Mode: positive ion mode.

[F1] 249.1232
mz = 73.0658 i = 39 id = C4H9O+ (loss of C9H8N2O2)
mz = 86.0608 i = 16 id = C4H8NO+ (loss of C9H9NO2)
mz = 86.0972 i = 15 id = C5H12N+ (loss of C8H5NO3)
mz = 88.0401 i = 15 id = C3H6NO2+ (loss of C10H11NO)
mz = 105.0375 i = 100
mz = 120.0812 i = 88 id = C8H10N+ (loss of C5H7NO3)
mz = 123.0479 i = 34
mz = 132.1023 i = 16
mz = 136.0761 i = 18 id = C8H10NO+ (loss of C5H7NO2)
mz = 185.0813 i = 21
Annotation: Likely formula C13H16N2O3 ([M+H]+, ion C13H17N2O3+). Elutes at 1.9 min.

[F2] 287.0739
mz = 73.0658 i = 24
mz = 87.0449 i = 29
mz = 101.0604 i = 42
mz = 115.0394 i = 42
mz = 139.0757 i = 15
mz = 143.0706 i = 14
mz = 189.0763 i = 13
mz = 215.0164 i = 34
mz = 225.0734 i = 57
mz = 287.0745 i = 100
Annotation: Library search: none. Formula: undetermined. Low-mass fragments fit 115.0394 C5H7O3+, 101.0604 C5H9O2+, 87.0449 C4H7O2+, 73.0658 C4H9O+. Elutes at 2.0 min.

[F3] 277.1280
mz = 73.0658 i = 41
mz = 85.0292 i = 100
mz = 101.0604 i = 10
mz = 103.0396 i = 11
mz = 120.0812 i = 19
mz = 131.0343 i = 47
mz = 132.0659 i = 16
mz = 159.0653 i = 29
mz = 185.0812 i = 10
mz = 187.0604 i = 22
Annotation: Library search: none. Formula: undetermined. Low-mass fragments fit 132.0659 C5H10NO3+, 120.0812 C8H10N+, 103.0396 C4H7O3+, 101.0604 C5H9O2+, 85.0292 C4H5O2+, 73.0658 C4H9O+. Often a marker: 120.0812 (phenylalanine immonium); isomers are possible. Elutes at 1.9 min.

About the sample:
Source: Fusarium fujikuroi
Mass spectrometer: Q Exactive
Medium: high-nitrogen ICI medium (60 mM NH4NO3)
Material: culture extract
Treatment: conditioned medium of R. solanacearum ΔrmyA mutant (no ralsolamycin)
Dataset: Fusarium
